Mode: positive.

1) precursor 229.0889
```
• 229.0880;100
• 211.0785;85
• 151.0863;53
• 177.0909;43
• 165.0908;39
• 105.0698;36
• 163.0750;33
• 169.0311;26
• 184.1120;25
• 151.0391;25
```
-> Tentative composition C11H17O3S+. Confidence 0.80. Retention time: 3.3 min.
Annotated peaks: 229.0880 C11H17O3S+ precursor; 211.0785 C11H15O2S+ (loss of H2O); 177.0909 C11H13O2+ (loss of H4OS); 169.0311 C8H9O2S+ (loss of C3H8O); 165.0908 C10H13O2+ (loss of CH4OS); 163.0750 C10H11O2+ (loss of CH6OS); 151.0391 C8H7O3+ (loss of C3H10S); 105.0698 C8H9+

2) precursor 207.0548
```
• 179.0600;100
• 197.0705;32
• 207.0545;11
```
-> [M+H-H2O]+ of C13H8N2O2, probably phenazine-1-carboxylic acid, O=C(O)c1cccc2nc3ccccc3nc12. Confidence 0.80. Retention time: 3.3 min.
Candidates for C13H8N2O2 [M+H-H2O]+, with the chance of each: 0.80 phenazine-1-carboxylic acid, O=C(O)c1cccc2nc3ccccc3nc12; 0.20 not listed
Annotated peaks: 207.0545 C13H7N2O+ precursor; 179.0600 C12H7N2+ (loss of CO)

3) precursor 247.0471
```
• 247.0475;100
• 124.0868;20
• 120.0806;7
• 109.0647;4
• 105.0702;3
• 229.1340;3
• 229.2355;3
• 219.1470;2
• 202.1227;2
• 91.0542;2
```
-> Composition C13H8N2NaO2+; not identified further. This ion alone may not settle the call. Retention time: 3.3 min.

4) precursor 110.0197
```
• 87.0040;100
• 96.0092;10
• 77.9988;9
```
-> Probably not a sample metabolite as such: magnesium adduct ion, MgC2H4N3O+. A better scan would help confirm this. Confidence 0.90. Retention time: 3.4 min.

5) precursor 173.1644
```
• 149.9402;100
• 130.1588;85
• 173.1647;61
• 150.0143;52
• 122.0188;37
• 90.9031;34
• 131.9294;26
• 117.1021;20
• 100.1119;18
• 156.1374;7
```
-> Composition C9H21N2O+; not identified further. Some main peaks are unassigned, so the spectrum may be mixed. Retention time: 3.4 min.

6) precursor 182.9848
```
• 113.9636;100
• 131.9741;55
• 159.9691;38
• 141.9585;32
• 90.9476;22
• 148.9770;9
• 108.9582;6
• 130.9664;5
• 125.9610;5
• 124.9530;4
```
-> Probably not a sample metabolite as such: iron adduct ion, FeC5H7N2O2+. Confidence 0.91. Retention time: 3.4 min.

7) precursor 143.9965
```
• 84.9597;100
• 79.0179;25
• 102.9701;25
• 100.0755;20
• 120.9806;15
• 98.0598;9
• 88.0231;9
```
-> Probably not a sample metabolite as such: calcium adduct ion, CaC3H6NO3+. Confidence 0.58. Retention time: 3.4 min.

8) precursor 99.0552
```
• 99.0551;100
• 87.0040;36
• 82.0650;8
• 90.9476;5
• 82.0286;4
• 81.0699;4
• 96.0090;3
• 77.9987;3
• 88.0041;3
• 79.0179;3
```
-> Tentative composition C4H7N2O+. Retention time: 3.4 min.

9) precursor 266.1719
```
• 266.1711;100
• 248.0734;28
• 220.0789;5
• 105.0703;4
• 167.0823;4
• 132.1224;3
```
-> Composition C13H25NNaO3+; not identified further. This ion alone may not settle the call. Retention time: 3.4 min.

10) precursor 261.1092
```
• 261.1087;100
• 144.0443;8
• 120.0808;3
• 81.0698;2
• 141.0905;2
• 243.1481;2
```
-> By mass alone: 120.0808 C8H10N+, 81.0698 C6H9+. No formula scored well. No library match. Retention time: 3.5 min.

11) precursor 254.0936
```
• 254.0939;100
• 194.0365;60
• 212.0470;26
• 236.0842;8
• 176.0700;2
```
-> Likely formula C13H16ClNO2 ([M+H]+, ion C13H17ClNO2+). Confidence 0.73. Retention time: 3.6 min.
Annotated peaks: 254.0939 C13H17ClNO2+ precursor; 236.0842 C13H15ClNO+ (loss of H2O); 212.0470 C10H11ClNO2+ (loss of C3H6); 194.0365 C10H9ClNO+ (loss of C3H8O); 176.0700 C10H10NO2+ (loss of C3H7Cl)

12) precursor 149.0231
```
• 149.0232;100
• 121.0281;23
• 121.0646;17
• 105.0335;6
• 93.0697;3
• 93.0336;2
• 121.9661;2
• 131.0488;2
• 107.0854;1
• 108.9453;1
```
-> Composition C8H5O3+; not identified further. A better scan would help confirm this. Confidence 0.97. Retention time: 3.6 min.
Annotated peaks: 149.0232 C8H5O3+ precursor; 121.0281 C7H5O2+ (loss of CO); 105.0335 C7H5O+ (loss of CO2); 93.0336 C6H5O+ (loss of C2O2)

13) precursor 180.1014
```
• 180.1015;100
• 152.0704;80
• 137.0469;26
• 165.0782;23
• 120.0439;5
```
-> Tentatively ethyl 4-(methylamino)benzoate, CCOC(=O)c1ccc(NC)cc1 (C10H13NO2, [M+H]+). Class: Benzene and substituted derivatives. Confidence 0.54. Retention time: 3.7 min.
Candidates for C10H13NO2 [M+H]+, with the chance of each: 0.54 ethyl 4-(methylamino)benzoate, CCOC(=O)c1ccc(NC)cc1; 0.46 not listed
Annotated peaks: 180.1015 C10H14NO2+ precursor; 165.0782 C9H11NO2+•; 152.0704 C8H10NO2+ (loss of C2H4); 137.0469 C7H7NO2+•; 120.0439 C7H6NO+ (loss of C3H8O)

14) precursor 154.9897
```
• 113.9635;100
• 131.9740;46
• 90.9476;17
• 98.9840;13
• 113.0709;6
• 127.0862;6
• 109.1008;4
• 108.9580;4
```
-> Likely inorganic or metal-containing ion. Confidence 0.80. Retention time: 3.7 min.

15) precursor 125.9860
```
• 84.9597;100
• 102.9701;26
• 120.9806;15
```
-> Probably not a sample metabolite as such: calcium adduct ion, CaC3H4NO2+. Confidence 0.65. Retention time: 3.7 min.

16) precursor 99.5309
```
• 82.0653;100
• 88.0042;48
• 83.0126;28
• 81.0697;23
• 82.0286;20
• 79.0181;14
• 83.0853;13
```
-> No formula scored well. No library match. Retention time: 3.7 min.

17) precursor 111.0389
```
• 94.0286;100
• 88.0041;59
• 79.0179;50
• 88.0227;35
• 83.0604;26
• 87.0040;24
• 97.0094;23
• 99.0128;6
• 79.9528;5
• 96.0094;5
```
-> No formula scored well. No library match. Retention time: 3.7 min.

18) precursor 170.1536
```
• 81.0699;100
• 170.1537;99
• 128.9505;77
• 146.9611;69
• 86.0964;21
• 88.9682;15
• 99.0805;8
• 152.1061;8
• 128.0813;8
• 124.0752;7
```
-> Composition C10H20NO+; not identified further. A better scan would help confirm this. Retention time: 3.8 min.

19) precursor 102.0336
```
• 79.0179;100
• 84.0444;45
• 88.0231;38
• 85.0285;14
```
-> Tentative composition C7H4N+. This ion alone may not settle the call. Some main peaks are unassigned, so the spectrum may be mixed. Retention time: 3.8 min.

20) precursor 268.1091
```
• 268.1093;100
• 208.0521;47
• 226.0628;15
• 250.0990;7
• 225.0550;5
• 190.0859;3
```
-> Likely formula C14H18ClNO2 ([M+H]+, ion C14H19ClNO2+). Confidence 0.87. Retention time: 3.9 min.
Annotated peaks: 268.1093 C14H19ClNO2+ precursor; 250.0990 C14H17ClNO+ (loss of H2O); 226.0628 C11H13ClNO2+ (loss of C3H6); 208.0521 C11H11ClNO+ (loss of C3H8O); 190.0859 C11H12NO2+ (loss of C3H7Cl)

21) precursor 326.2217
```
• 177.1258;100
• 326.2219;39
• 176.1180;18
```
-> Tentative composition C20H28N3O+. Confidence 0.71. Retention time: 3.9 min.
Candidates for C20H27N3O [M+H]+, with the chance of each: 0.10 4-[4-[3-(3-methoxyphenyl)propyl]piperazin-1-yl]aniline, COc1cccc(CCCN2CCN(c3ccc(N)cc3)CC2)c1; 0.04 4-[4-[3-(4-methoxyphenyl)propyl]piperazin-1-yl]aniline, COc1ccc(CCCN2CCN(c3ccc(N)cc3)CC2)cc1; 0.03 4-[4-[3-(4-methylphenoxy)propyl]piperazin-1-yl]aniline, Cc1ccc(OCCCN2CCN(c3ccc(N)cc3)CC2)cc1; 0.83 not listed
Annotated peaks: 326.2219 C20H28N3O+ precursor; 177.1258 C10H15N3+•; 176.1180 C10H14N3+

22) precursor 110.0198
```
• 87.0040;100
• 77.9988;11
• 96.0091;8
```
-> Probably not a sample metabolite as such: magnesium adduct ion, MgC2H4N3O+. A better scan would help confirm this. Confidence 0.90. Retention time: 3.9 min.

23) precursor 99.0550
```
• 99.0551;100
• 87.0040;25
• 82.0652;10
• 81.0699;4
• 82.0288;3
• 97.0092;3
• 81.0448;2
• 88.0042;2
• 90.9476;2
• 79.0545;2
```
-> Likely formula C4H6N2O ([M+H]+, ion C4H7N2O+). Retention time: 3.9 min.

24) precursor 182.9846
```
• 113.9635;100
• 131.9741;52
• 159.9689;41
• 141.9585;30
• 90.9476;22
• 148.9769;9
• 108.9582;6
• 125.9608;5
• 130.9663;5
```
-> Probably not a sample metabolite as such: iron adduct ion, FeC5H7N2O2+. Confidence 0.91. Retention time: 3.9 min.

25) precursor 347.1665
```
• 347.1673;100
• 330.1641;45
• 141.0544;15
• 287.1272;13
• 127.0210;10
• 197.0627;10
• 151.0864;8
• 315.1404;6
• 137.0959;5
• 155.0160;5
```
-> Mass differences fit CH4O to 315.1404. By mass alone: 141.0544 C7H9O3+, 137.0959 C9H13O+. Tentative formulas, best first: C20H27O3S+ (81% of fragment height). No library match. Retention time: 4.0 min.

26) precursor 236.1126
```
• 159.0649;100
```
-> [M+NH4]+ of C9H14O6, probably triacetin, CC(=O)OCC(COC(C)=O)OC(C)=O. Confidence 0.89. Retention time: 4.0 min.
Candidates for C9H14O6 [M+NH4]+, with the chance of each: 0.89 triacetin, CC(=O)OCC(COC(C)=O)OC(C)=O; 0.11 not listed
Annotated peaks: 159.0649 C7H11O4+ (loss of C2H7NO2)

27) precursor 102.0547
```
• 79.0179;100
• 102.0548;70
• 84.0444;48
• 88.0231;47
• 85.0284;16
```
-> Likely formula C4H7NO2 ([M+H]+, ion C4H8NO2+). Retention time: 4.0 min.

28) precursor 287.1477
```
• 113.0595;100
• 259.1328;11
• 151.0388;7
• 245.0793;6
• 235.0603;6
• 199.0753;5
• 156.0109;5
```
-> Tentatively C=C(C)C(=O)OCCOCCOCCOC(=O)C(=C)C (C14H22O6, [M+H]+). A better scan would help confirm this. Confidence 0.62. Retention time: 4.0 min.
Candidates for C14H22O6 [M+H]+, with the chance of each: 0.62 C=C(C)C(=O)OCCOCCOCCOC(=O)C(=C)C; 0.38 not listed
Annotated peaks: 199.0753 C13H11O2+ (loss of CH12O4); 151.0388 C8H7O3+; 113.0595 C6H9O2+

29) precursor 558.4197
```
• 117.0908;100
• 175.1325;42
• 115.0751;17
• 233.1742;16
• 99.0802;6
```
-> Tentatively PPG (9), CC(O)COC(C)COC(C)COC(C)COC(C)COC(C)COC(C)COC(C)COC(C)CO (C27H56O10, [M+NH4]+). Class: Organooxygen compounds. Confidence 0.67. Retention time: 4.0 min.
Candidates for C27H56O10 [M+NH4]+, with the chance of each: 0.67 PPG (9), CC(O)COC(C)COC(C)COC(C)COC(C)COC(C)COC(C)COC(C)COC(C)CO; 0.33 not listed
Annotated peaks: 233.1742 C12H25O4+; 175.1325 C9H19O3+; 117.0908 C6H13O2+; 115.0751 C6H11O2+; 99.0802 C6H11O+

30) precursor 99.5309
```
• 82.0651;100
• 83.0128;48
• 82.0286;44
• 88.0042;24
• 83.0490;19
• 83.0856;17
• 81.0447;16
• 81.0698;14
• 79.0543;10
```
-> No formula scored well. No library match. Retention time: 4.1 min.

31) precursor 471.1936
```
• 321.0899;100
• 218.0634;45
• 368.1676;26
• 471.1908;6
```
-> Likely formula C25H30N2O5S ([M+H]+, ion C25H31N2O5S+). Class: Carboxylic acids and derivatives. Confidence 0.84. Retention time: 4.1 min.
Annotated peaks: 471.1908 C25H31N2O5S+ precursor; 368.1676 C22H26NO2S+; 321.0899 C15H17N2O4S+; 218.0634 C12H12NOS+

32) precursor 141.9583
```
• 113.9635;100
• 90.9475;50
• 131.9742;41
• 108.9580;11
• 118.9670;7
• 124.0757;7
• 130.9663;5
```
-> Probably not a sample metabolite as such: iron adduct ion, FeC3H4NO2+. Confidence 0.97. Retention time: 4.1 min.

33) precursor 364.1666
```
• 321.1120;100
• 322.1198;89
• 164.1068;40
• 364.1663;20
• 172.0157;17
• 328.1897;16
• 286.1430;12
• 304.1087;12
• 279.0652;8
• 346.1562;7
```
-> Likely formula C20H26ClNO3 ([M+H]+, ion C20H27ClNO3+). Confidence 0.86. Retention time: 4.1 min.
Annotated peaks: 364.1663 C20H27ClNO3+ precursor; 346.1562 C20H25ClNO2+ (loss of H2O); 328.1897 C20H26NO3+ (loss of HCl); 322.1198 C17H21ClNO3+ (loss of C3H6); 321.1120 C17H20ClNO3+•; 304.1087 C17H19ClNO2+ (loss of C3H8O); 286.1430 C17H20NO3+ (loss of C3H7Cl); 172.0157 C7H7ClNO2+; 164.1068 C10H14NO+

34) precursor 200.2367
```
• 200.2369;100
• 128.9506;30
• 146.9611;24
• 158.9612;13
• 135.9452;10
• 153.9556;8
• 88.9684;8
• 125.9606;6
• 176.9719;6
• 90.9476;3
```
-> Tentative composition C13H30N+. The call may need more than this one scan. Retention time: 4.2 min.

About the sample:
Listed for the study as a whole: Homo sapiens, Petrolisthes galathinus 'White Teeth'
Instrument: Q Exactive
Extract: methanol-water (1:1)
Method: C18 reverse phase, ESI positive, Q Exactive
Study: phase2 1000 teeth
Tags: Teeth, Stains
